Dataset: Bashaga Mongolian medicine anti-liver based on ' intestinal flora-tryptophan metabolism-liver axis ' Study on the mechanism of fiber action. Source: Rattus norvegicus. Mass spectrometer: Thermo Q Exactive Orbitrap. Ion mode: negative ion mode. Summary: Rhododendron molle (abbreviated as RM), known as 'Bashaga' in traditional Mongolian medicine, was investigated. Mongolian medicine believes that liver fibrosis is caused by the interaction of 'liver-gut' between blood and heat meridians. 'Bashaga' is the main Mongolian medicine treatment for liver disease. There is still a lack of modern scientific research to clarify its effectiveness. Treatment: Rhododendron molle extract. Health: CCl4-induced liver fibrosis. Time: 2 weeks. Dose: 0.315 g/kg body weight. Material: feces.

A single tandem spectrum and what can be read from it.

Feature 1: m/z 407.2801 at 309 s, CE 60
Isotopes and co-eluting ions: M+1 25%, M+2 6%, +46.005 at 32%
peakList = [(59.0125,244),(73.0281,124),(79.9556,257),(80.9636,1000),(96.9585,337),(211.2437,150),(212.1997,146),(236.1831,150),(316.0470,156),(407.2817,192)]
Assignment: Best ion formula, uncertain: C24H39O5-. A better scan would help confirm this. Much of the strong signal is not assigned to this ion.
